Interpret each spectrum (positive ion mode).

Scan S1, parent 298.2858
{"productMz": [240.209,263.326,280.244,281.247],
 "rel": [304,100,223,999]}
Tentative composition C17H36N3O+. This scan alone may not settle the call. Observed at 5.7 min.

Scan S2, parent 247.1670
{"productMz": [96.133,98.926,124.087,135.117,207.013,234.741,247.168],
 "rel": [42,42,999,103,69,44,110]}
Possibly a dimer of the ion at 124.087. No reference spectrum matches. Candidate ion formulas, none certain: C12H19N6+ (60% of fragment height). Low-mass fragments fit 135.117 C10H15+, 124.087 C6H10N3+. Observed at 0.2 min.

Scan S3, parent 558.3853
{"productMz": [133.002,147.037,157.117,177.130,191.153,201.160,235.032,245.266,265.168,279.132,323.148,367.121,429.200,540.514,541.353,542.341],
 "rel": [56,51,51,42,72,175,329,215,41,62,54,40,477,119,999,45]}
Tentative composition C26H56NO11+. This scan alone may not settle the call. Observed at 5.0 min.

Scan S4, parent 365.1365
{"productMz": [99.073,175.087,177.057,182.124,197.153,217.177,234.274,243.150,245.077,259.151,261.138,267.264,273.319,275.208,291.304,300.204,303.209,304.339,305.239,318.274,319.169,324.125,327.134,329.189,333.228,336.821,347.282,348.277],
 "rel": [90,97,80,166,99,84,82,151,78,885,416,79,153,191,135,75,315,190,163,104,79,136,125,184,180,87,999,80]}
Tentative composition C20H22NaO5+. This ion alone may not settle the call. Some main peaks are unassigned, so the spectrum may be mixed. Observed at 5.4 min.

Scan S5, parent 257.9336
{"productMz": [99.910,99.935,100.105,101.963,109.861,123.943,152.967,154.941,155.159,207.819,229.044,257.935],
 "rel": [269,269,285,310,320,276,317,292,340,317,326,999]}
Likely inorganic or metal-containing ion. Observed at 1.5 min.

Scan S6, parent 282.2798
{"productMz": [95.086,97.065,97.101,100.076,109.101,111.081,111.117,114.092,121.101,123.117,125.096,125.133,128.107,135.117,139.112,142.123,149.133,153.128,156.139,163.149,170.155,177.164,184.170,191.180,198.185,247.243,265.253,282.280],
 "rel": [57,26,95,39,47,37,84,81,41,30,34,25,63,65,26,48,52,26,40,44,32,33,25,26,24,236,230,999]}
Tentatively the lipid FA 18:1 amide (C18H35NO, [M+H]+). Observed at 0.9 min.
Fragment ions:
- 95.086 C7H11+ (C11H25NO lost)
- 97.065 C6H9O+ (C12H27N lost)
- 97.101 C7H13+ (C11H23NO lost)
- 100.076 C5H10NO+ (C13H26 lost)
- 109.101 C8H13+ (C10H23NO lost)
- 111.081 C7H11O+ (C11H25N lost)
- 111.117 C8H15+ (C10H21NO lost)
- 114.092 C6H12NO+ (C12H24 lost)
- 121.101 C9H13+ (C9H23NO lost)
- 123.117 C9H15+ (C9H21NO lost)
- 125.096 C8H13O+ (C10H23N lost)
- 125.133 C9H17+ (C9H19NO lost)
- 128.107 C7H14NO+ (C11H22 lost)
- 135.117 C10H15+ (C8H21NO lost)
- 139.112 C9H15O+ (C9H21N lost)
- 142.123 C8H16NO+ (C10H20 lost)
- 149.133 C11H17+ (C7H19NO lost)
- 153.128 C10H17O+ (C8H19N lost)
- 156.139 C9H18NO+ (C9H18 lost)
- 170.155 C10H20NO+ (C8H16 lost)
- 184.170 C11H22NO+ (C7H14 lost)
- 198.185 C12H24NO+ (C6H12 lost)
- 247.243 C18H31+ (H2O + NH3 lost)
- 265.253 C18H33O+ (NH3 lost)
- 282.280 precursor

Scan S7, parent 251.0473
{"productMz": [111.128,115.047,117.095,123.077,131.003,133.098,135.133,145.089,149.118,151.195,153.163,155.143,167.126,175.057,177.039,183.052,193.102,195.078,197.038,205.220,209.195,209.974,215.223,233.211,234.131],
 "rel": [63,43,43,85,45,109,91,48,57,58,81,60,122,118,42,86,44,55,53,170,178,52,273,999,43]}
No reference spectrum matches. No formula scored well. Observed at 4.5 min.

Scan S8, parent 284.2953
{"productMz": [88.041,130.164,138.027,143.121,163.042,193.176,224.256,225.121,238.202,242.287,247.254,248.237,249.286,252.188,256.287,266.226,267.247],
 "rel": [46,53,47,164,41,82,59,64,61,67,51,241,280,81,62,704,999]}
Tentative composition C18H38NO+. Some main peaks are unassigned, so the spectrum may be mixed. Observed at 4.6 min.

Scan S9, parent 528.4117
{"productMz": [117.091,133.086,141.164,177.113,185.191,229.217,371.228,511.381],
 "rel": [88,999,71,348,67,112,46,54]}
Tentatively CCCCCCCCCCOCCOCCOCCOCCOCCOCCOCCOCCO or a related isomer (C26H54O9, [M+NH4]+). Likely class: Organooxygen compounds. Observed at 5.9 min.
Fragment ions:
- 117.091 C6H13O2+
- 133.086 C6H13O3+
- 141.164 C10H21+
- 177.113 C8H17O4+
- 185.191 C12H25O+
- 229.217 C14H29O2+
- 371.228 C16H35O9+ (C10H23N lost)
Ranked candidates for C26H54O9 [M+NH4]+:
- CCCCCCCCCCOCCOCCOCCOCCOCCOCCOCCOCCO: 0.53
- CC(C)CCCCCCCOCCOCCOCCOCCOCCOCCOCCOCCO: 0.04
- something else: 0.43

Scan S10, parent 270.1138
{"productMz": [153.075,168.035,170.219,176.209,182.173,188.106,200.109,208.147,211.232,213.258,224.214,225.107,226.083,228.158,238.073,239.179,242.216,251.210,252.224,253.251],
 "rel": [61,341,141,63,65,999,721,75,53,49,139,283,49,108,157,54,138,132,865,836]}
Tentative composition C11H21NNaO3S+. This ion alone may not settle the call. Some main peaks are unassigned, so the spectrum may be mixed. Observed at 3.4 min.

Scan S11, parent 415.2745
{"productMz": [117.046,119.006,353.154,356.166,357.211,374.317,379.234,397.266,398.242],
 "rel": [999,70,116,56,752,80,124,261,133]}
Tentative composition C28H35N2O+. Observed at 4.6 min.
Fragment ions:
- 117.046 C7H5N2+
- 397.266 C28H33N2+ (H2O lost)

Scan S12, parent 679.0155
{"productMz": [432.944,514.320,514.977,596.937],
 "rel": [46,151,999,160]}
Likely inorganic or metal-containing ion. Observed at 2.8 min.

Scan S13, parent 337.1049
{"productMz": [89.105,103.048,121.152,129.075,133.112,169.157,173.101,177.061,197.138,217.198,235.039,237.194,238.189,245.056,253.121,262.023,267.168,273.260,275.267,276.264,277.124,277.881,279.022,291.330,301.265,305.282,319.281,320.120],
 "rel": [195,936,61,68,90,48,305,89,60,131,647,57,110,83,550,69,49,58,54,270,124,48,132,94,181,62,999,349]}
Tentative composition C18H18NaO5+. Some main peaks are unassigned, so the spectrum may be mixed. Observed at 4.3 min.

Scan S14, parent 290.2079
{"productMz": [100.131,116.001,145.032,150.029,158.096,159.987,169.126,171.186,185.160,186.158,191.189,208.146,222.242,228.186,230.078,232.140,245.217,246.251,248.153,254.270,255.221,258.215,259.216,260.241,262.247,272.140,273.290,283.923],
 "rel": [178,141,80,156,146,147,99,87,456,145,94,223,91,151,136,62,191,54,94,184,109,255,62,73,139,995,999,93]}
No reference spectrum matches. No formula scored well. Low-mass fragments fit 171.186 C10H23N2+. Observed at 3.2 min.

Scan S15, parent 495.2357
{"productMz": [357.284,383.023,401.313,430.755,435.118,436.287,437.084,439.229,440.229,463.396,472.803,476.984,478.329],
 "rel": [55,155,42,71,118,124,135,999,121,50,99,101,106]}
The ion is C24H40KO8+. This ion alone may not settle the call. Observed at 4.9 min.

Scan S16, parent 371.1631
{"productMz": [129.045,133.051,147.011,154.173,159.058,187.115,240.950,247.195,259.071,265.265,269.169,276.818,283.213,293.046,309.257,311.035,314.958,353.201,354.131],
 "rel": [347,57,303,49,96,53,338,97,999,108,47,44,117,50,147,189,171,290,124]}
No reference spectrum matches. No formula scored well. Low-mass fragments fit 133.051 C6H5N4+, 129.045 C8H5N2+. Observed at 5.7 min.

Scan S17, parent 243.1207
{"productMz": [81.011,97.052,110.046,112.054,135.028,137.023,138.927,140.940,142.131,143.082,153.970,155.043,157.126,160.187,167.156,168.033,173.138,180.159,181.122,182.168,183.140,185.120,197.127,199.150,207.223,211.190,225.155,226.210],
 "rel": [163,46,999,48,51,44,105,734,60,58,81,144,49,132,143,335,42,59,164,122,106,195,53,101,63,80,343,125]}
Tentative composition C10H20NaO5+. This ion alone may not settle the call. Some main peaks are unassigned, so the spectrum may be mixed. Observed at 2.9 min.

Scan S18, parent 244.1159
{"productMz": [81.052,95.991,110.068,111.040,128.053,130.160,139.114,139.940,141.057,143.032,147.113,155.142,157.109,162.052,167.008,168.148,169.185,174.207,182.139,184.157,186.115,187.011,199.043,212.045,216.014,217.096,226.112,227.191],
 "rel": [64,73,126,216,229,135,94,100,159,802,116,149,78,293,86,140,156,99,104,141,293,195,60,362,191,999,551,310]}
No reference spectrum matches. No formula scored well. Observed at 2.7 min.

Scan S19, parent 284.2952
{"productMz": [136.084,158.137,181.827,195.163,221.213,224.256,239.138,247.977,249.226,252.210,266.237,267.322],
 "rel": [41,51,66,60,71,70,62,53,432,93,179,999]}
Tentative composition C18H38NO+. Some main peaks are unassigned, so the spectrum may be mixed. Observed at 5.6 min.

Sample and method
Source: Homo sapiens
Instrument: LTQ Orbitrap Velos
Study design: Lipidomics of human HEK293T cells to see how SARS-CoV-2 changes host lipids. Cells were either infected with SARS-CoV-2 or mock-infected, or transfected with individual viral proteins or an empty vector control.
Material: cells
Treatment: SARS-CoV-2 infection (USA-WA1/2020)
Strain: HEK293T-ACE2
Study: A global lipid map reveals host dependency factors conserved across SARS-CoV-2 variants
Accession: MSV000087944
